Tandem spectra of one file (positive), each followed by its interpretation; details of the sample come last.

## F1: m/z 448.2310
DOMINANT [50-100%] | 163.075 [C10H11O2+] / 137.060 [C8H9O2+]
MAJOR [15-50%] | 131.045 / 107.050 [C7H7O+]
MINOR [4-15%] | 311.167 [C23H21N+•] / 212.071 [C13H10NO2+] / 187.114 / 178.096 / 159.089 / 159.074 / 145.067 / 138.063 / 133.069 / 108.047
Ion C24H34NO7+, likely [M+NH4]+ of C24H30O7; structure open. Confidence 0.81. Eluted at 25 s. Collision energy 20.

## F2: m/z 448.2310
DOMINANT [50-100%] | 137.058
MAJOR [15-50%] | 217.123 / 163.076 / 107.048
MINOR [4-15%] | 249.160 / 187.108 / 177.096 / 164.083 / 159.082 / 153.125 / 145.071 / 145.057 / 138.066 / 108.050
Ion C24H34NO7+, likely [M+NH4]+ of C24H30O7; structure open. Some main peaks are unassigned, so the spectrum may be mixed. Eluted at 25 s. Collision energy 20.

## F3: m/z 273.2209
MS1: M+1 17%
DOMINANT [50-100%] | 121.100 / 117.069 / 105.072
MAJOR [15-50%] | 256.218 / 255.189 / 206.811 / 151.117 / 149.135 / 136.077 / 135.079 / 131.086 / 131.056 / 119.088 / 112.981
Tentative composition C19H29O+. Some main peaks are unassigned, so the spectrum may be mixed. Eluted at 36 s. Collision energy 20.

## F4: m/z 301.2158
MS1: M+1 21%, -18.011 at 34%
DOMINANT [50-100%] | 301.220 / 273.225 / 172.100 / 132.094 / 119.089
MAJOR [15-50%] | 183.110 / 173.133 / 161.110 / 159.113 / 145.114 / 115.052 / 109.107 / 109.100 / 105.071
By mass alone: 173.133 C13H17+, 105.071 C8H9+. Eluted at 34 s. Collision energy 20.

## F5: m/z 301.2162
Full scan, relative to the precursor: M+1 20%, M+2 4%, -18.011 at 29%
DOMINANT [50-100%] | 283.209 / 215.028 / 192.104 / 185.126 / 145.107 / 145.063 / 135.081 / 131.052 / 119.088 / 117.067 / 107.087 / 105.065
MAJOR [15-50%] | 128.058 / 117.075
The ion is C20H29O2+. This scan alone may not settle the call. Some main peaks are unassigned, so the spectrum may be mixed. Eluted at 34 s. Collision energy 20.

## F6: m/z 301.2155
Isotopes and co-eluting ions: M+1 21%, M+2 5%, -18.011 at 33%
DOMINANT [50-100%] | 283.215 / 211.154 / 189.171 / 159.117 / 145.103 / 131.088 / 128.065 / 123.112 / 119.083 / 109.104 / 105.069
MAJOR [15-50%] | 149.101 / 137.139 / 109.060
Tentative composition C20H29O2+. Some main peaks are unassigned, so the spectrum may be mixed. Eluted at 37 s. Collision energy 20.

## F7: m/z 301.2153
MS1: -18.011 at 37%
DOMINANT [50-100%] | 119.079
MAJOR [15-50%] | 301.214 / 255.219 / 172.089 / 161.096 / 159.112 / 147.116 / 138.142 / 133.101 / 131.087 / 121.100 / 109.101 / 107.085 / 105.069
Tentative composition C20H29O2+. This scan alone may not settle the call. Some main peaks are unassigned, so the spectrum may be mixed. Eluted at 36 s. Collision energy 20.

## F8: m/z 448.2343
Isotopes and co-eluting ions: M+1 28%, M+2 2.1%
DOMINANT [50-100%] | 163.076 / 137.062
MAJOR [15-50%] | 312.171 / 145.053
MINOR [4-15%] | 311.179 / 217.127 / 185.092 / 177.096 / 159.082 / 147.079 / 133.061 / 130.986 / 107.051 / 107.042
Tentative composition C24H34NO7+. This scan alone may not settle the call. Some main peaks are unassigned, so the spectrum may be mixed. Eluted at 21 s. Collision energy 20.

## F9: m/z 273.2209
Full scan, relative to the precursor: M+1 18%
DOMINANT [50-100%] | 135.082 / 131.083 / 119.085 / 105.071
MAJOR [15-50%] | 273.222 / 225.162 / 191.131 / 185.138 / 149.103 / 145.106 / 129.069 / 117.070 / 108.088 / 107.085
Tentative composition C19H29O+. Eluted at 33 s. Collision energy 20.

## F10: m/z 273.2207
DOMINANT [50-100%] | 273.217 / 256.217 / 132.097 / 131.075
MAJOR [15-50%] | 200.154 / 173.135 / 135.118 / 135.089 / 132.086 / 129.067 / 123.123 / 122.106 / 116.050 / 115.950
Unknown. Eluted at 35 s. Collision energy 20.

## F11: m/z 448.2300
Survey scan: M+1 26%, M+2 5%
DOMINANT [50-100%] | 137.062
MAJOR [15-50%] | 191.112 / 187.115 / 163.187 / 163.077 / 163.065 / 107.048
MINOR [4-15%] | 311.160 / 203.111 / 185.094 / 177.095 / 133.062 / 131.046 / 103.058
Tentative composition C24H34NO7+. This scan alone may not settle the call. Some main peaks are unassigned, so the spectrum may be mixed. Eluted at 24 s. Collision energy 20.

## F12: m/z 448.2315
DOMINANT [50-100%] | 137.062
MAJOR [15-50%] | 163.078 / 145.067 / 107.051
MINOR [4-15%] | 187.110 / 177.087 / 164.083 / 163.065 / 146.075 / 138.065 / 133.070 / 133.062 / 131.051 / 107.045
Tentative composition C24H34NO7+. This scan alone may not settle the call. Some main peaks are unassigned, so the spectrum may be mixed. Eluted at 23 s. Collision energy 20.

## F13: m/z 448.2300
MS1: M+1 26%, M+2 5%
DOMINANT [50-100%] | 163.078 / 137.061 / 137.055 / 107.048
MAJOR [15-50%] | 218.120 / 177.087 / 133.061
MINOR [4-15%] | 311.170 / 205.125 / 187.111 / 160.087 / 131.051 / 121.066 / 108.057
Tentative composition C24H34NO7+. This scan alone may not settle the call. Some main peaks are unassigned, so the spectrum may be mixed. Eluted at 24 s. Collision energy 20.

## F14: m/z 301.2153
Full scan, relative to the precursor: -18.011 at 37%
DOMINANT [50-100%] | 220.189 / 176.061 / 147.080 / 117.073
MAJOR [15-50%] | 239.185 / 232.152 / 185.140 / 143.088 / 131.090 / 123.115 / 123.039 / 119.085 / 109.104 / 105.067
Tentative composition C20H29O2+. Some main peaks are unassigned, so the spectrum may be mixed. Eluted at 36 s. Collision energy 20.

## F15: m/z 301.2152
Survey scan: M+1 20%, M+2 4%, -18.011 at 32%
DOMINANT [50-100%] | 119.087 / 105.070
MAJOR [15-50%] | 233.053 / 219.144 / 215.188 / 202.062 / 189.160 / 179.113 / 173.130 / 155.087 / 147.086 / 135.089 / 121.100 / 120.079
By mass alone: 105.070 C8H9+. Eluted at 32 s. Collision energy 20.

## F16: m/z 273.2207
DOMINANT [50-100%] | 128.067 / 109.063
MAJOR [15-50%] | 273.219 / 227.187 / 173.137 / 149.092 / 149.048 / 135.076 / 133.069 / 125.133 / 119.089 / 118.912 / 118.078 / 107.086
Tentative composition C19H29O+. This scan alone may not settle the call. Some main peaks are unassigned, so the spectrum may be mixed. Eluted at 35 s. Collision energy 20.

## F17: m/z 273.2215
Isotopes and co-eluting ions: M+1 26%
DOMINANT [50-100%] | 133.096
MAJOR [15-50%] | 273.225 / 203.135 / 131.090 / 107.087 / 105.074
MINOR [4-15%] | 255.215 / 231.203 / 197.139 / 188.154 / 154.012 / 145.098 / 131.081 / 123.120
Tentative composition C19H29O+. This scan alone may not settle the call. Some main peaks are unassigned, so the spectrum may be mixed. Eluted at 37 s. Collision energy 20.

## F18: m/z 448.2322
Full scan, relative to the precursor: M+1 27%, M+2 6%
DOMINANT [50-100%] | 163.076 [C10H11O2+] / 137.062
MAJOR [15-50%] | 187.108 / 131.050 [C9H7O+] / 107.049 [C7H7O+]
MINOR [4-15%] | 311.171 [C16H25NO5+•] / 239.111 [C9H19O7+] / 217.131 / 177.090 [C11H13O2+] / 176.080 / 147.071 / 145.065 [C10H9O+] / 133.066 / 107.058
Ion C24H34NO7+, likely [M+NH4]+ of C24H30O7; structure open. Confidence 0.72. Eluted at 22 s. Collision energy 20.

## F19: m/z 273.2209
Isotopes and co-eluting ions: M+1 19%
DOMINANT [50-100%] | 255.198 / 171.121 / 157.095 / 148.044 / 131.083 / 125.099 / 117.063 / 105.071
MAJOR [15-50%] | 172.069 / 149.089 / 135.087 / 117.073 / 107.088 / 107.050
Tentative composition C19H29O+. Some main peaks are unassigned, so the spectrum may be mixed. Eluted at 34 s. Collision energy 20.

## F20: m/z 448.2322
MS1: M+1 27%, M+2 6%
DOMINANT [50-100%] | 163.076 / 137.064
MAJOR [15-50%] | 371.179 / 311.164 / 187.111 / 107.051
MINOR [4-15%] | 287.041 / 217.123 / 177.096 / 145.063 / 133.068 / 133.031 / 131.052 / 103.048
Tentative composition C24H34NO7+. This scan alone may not settle the call. Some main peaks are unassigned, so the spectrum may be mixed. Eluted at 21 s. Collision energy 20.

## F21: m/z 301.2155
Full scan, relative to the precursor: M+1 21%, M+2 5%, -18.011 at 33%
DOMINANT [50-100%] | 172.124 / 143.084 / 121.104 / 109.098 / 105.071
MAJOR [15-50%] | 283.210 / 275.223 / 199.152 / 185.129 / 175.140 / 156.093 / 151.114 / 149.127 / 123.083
The ion is C20H29O2+. Some main peaks are unassigned, so the spectrum may be mixed. Eluted at 37 s. Collision energy 20.

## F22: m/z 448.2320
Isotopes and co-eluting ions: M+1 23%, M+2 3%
DOMINANT [50-100%] | 163.075 [C10H11O2+] / 137.061 [C8H9O2+] / 107.051
MINOR [4-15%] | 311.172 / 311.155 / 217.121 [C14H17O2+] / 205.131 / 203.107 [C13H15O2+] / 147.081 [C10H11O+] / 138.064 / 133.069 / 132.094 / 131.051 / 121.065 [C8H9O+]
Ion C24H34NO7+, likely [M+NH4]+ of C24H30O7; structure open. Confidence 0.80. Eluted at 22 s. Collision energy 20.

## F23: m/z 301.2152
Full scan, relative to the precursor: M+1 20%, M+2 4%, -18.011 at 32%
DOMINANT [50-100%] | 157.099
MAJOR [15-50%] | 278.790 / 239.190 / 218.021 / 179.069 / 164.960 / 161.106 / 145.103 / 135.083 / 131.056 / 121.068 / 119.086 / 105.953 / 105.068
The ion is C20H29O2+. Some main peaks are unassigned, so the spectrum may be mixed. Eluted at 32 s. Collision energy 20.

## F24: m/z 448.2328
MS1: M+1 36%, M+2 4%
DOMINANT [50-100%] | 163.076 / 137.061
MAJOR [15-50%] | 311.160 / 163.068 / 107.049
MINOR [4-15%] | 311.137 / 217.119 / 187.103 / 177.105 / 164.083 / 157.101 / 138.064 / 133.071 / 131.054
Tentative composition C24H34NO7+. This scan alone may not settle the call. Some main peaks are unassigned, so the spectrum may be mixed. Eluted at 24 s. Collision energy 20.

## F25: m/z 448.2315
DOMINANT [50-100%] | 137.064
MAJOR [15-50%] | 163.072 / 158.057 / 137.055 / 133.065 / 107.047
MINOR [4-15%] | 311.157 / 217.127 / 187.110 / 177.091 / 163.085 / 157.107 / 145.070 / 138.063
Tentative composition C24H34NO7+. This scan alone may not settle the call. Some main peaks are unassigned, so the spectrum may be mixed. Eluted at 23 s. Collision energy 20.

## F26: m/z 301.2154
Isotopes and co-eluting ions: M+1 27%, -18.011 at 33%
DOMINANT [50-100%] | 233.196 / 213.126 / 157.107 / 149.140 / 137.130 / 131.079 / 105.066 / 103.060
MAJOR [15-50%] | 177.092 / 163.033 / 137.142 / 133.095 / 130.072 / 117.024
Tentative composition C20H29O2+. Some main peaks are unassigned, so the spectrum may be mixed. Eluted at 33 s. Collision energy 20.

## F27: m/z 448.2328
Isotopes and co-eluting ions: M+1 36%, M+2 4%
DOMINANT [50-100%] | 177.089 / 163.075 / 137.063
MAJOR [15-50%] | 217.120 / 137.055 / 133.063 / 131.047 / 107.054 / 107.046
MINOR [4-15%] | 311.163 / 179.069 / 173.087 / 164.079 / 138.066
Tentative composition C24H34NO7+. This scan alone may not settle the call. Some main peaks are unassigned, so the spectrum may be mixed. Eluted at 24 s. Collision energy 20.

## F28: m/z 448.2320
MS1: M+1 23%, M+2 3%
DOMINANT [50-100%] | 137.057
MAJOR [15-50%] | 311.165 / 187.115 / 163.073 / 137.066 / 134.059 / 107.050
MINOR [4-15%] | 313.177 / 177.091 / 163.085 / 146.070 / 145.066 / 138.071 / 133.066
Tentative composition C24H34NO7+. This scan alone may not settle the call. Some main peaks are unassigned, so the spectrum may be mixed. Eluted at 23 s. Collision energy 20.

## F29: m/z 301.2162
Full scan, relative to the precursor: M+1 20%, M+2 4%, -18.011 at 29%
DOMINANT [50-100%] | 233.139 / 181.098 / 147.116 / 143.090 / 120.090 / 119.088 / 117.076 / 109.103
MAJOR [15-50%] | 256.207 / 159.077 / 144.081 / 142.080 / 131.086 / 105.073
The ion is C20H29O2+. This scan alone may not settle the call. Some main peaks are unassigned, so the spectrum may be mixed. Eluted at 34 s. Collision energy 20.

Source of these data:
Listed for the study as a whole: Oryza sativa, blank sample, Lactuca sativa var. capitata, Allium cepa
Instrument: Waters Xevo G2 Q-Tof
Run details: organism: Zingiber mioga; tissue: spike inflorescence
Project: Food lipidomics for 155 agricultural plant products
